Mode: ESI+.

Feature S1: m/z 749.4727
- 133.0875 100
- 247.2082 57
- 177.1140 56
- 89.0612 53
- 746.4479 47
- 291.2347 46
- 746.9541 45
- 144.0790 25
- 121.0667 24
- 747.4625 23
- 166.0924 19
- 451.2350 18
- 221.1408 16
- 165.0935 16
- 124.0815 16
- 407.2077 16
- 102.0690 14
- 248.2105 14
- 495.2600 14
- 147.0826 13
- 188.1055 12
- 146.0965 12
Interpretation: Small ions: 89.0612 C4H9O2+. Formula: undetermined. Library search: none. RT = 6.9 min

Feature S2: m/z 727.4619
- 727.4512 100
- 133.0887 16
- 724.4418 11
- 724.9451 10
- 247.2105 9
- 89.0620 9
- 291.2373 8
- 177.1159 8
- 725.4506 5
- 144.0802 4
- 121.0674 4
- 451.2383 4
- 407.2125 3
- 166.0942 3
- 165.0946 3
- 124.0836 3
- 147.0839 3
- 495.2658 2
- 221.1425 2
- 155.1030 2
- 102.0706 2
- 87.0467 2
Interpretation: Best ion formula, uncertain: C37H68NaO12+. Another ion of the same compound would help confirm this. RT = 7.0 min

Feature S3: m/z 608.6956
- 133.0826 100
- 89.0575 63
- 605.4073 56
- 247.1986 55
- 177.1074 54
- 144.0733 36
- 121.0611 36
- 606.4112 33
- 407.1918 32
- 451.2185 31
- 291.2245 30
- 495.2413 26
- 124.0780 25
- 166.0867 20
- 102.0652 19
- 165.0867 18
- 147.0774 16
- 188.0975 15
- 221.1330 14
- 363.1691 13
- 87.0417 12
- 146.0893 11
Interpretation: Small ions: 124.0780 C7H10NO+. Formula: undetermined. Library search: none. RT = 6.9 min

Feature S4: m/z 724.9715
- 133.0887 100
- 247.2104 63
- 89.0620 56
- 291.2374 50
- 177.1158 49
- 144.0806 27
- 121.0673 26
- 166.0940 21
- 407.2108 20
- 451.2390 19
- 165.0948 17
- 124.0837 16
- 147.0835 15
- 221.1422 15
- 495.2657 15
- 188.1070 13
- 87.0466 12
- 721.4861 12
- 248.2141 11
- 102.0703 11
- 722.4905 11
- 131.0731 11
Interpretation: Small ions: 89.0620 C4H9O2+. Formula: undetermined. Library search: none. RT = 7.0 min

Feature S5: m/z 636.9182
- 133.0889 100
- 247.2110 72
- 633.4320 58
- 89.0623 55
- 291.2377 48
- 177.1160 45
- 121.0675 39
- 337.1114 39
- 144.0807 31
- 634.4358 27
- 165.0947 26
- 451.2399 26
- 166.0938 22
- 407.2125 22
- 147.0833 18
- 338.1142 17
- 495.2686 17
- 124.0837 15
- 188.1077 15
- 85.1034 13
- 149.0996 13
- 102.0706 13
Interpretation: Small ions: 85.1034 C6H13+. Formula: undetermined. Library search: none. RT = 7.0 min

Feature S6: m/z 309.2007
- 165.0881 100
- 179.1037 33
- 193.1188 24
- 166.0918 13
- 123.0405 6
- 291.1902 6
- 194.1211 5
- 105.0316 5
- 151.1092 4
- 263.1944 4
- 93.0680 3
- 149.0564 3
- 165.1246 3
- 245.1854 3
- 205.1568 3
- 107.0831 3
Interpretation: Ranked ion formulas (unconfirmed): C13H29N2O6+ (score 0.51, explains 86%). If right, neutral C13H28N2O6, [M+H]+. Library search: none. RT = 6.5 min

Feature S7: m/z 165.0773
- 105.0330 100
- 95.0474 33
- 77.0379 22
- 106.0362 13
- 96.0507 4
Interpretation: Ranked ion formulas (unconfirmed): C7H9N4O+ (score 0.82, explains 71%). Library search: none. RT = 6.8 min

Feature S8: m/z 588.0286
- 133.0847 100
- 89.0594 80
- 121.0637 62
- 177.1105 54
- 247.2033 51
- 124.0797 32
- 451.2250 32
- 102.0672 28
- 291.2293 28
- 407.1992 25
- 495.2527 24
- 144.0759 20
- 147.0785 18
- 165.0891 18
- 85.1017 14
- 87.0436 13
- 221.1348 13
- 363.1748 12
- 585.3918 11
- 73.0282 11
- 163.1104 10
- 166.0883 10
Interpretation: Small ions: 144.0759 C5H10N3O2+, 89.0594 C4H9O2+, 85.1017 C6H13+. Formula: undetermined. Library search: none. RT = 6.9 min

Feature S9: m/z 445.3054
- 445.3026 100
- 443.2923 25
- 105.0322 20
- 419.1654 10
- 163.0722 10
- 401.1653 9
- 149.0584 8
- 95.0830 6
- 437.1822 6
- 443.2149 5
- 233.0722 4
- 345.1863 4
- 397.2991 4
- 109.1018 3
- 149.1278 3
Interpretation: Mass differences fit CH4S to 397.2991. Small ions: 149.1278 C6H17N2O2+. Formula: undetermined. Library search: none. RT = 6.6 min

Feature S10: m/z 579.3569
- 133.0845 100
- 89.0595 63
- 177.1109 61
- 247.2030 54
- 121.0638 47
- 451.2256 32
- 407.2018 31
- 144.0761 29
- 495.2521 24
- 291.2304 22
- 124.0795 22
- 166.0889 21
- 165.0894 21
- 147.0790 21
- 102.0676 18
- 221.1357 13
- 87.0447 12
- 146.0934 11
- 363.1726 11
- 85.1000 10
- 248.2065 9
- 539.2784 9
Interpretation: Small ions: 89.0595 C4H9O2+, 87.0447 C4H7O2+, 85.1000 C6H13+. Formula: undetermined. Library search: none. RT = 6.9 min

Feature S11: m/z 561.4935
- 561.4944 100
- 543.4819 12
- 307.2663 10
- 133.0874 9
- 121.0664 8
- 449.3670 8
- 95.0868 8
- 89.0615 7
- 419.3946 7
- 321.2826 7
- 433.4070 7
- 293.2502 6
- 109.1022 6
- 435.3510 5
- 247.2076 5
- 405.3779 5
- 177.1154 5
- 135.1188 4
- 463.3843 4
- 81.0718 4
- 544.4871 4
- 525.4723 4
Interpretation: Mass differences fit H2O to 543.4819, 2 H2O to 525.4723. The ion is C36H65O4+. A better scan would help confirm this. RT = 6.9 min

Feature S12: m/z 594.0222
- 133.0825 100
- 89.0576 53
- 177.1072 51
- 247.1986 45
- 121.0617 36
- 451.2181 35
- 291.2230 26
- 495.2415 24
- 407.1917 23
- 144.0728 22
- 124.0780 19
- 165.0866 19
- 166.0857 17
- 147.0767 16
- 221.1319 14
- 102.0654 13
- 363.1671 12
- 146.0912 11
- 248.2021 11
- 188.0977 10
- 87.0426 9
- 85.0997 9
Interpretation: Small ions: 124.0780 C7H10NO+, 85.0997 C6H13+. Formula: undetermined. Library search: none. RT = 6.9 min

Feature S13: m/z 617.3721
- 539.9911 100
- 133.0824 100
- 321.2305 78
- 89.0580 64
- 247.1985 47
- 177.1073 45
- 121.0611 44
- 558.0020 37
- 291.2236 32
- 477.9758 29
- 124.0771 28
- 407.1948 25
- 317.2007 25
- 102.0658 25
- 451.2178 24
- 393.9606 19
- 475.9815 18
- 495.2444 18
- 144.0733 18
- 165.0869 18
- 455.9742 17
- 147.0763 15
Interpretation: Formula: undetermined. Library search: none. RT = 6.9 min

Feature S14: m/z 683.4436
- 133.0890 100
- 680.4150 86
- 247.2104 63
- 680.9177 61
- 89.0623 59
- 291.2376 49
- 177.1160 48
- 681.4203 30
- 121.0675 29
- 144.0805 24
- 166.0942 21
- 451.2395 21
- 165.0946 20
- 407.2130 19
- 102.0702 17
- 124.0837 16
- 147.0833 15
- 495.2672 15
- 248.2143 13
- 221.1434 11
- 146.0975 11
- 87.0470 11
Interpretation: Best ion formula, uncertain: C35H64NaO11+. A better scan would help confirm this. RT = 7.0 min

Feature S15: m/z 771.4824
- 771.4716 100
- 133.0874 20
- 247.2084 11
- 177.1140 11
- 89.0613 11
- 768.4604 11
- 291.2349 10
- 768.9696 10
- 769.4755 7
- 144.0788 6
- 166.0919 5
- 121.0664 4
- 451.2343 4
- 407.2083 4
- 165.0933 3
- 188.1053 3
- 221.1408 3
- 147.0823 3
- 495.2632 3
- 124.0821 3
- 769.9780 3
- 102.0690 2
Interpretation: Small ions: 89.0613 C4H9O2+. Formula: undetermined. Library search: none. RT = 6.9 min

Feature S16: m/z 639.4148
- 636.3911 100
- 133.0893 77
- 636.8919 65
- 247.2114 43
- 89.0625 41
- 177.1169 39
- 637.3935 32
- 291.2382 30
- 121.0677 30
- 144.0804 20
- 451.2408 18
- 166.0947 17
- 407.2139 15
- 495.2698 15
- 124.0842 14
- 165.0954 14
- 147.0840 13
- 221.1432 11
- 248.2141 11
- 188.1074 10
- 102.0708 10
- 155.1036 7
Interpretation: Best ion formula, uncertain: C33H60NaO10+. A better scan would help confirm this. RT = 7.0 min

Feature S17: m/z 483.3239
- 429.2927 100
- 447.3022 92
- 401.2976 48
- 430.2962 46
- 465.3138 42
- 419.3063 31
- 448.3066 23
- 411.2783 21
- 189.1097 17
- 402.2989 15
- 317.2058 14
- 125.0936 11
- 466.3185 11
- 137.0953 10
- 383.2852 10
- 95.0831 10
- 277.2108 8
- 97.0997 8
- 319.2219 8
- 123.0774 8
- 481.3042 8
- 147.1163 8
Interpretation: Mass differences fit H2O to 465.3138, 2 H2O to 447.3022, 3 H2O to 429.2927, CH2O2 + H2O to 419.3063. Formula: undetermined. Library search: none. RT = 6.3 min

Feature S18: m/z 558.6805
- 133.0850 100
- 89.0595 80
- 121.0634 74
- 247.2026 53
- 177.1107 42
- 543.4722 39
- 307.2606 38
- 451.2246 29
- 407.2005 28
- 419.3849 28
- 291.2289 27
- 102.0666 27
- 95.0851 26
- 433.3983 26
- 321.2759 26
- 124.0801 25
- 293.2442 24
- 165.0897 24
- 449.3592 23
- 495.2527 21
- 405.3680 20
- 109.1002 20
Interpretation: Small ions: 89.0595 C4H9O2+. Formula: undetermined. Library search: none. RT = 6.9 min

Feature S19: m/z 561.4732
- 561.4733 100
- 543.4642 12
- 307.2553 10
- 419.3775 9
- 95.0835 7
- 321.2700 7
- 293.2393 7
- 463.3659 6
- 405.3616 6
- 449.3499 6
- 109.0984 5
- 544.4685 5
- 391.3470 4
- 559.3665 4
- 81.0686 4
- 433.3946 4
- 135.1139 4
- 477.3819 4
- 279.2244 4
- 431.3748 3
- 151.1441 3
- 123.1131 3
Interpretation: Mass differences fit H2O to 543.4642. Formula: undetermined. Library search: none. RT = 6.9 min

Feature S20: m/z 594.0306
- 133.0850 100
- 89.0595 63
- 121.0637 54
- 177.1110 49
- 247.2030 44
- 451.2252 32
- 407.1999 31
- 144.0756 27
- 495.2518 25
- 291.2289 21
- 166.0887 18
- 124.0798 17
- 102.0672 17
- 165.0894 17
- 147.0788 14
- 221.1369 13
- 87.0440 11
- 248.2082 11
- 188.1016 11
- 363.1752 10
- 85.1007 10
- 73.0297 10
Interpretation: Small ions: 144.0756 C5H10N3O2+, 89.0595 C4H9O2+, 87.0440 C4H7O2+. Formula: undetermined. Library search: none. RT = 6.9 min

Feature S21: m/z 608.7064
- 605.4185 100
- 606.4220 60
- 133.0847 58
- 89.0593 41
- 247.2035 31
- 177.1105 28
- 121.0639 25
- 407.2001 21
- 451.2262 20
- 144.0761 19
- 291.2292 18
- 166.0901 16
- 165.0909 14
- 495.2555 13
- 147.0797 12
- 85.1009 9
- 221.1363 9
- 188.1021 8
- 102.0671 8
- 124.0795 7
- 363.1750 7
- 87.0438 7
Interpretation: Small ions: 89.0593 C4H9O2+, 87.0438 C4H7O2+, 85.1009 C6H13+. Formula: undetermined. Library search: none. RT = 6.9 min

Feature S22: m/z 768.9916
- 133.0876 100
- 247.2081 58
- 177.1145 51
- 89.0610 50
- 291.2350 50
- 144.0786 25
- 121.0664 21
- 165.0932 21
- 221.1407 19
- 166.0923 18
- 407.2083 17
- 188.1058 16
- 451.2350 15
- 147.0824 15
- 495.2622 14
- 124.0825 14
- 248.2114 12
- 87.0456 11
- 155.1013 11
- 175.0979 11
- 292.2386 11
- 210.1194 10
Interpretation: Small ions: 89.0610 C4H9O2+, 87.0456 C4H7O2+. Formula: undetermined. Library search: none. RT = 7.0 min

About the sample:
Source: Homo sapiens
Acquired on: maXis
Preparation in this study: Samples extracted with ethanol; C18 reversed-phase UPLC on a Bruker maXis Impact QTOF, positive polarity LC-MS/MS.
Method: C18 RP-UPLC maXis Impact positive mode
Clinical group: healthy late preterm infant
Material: feces
Tags: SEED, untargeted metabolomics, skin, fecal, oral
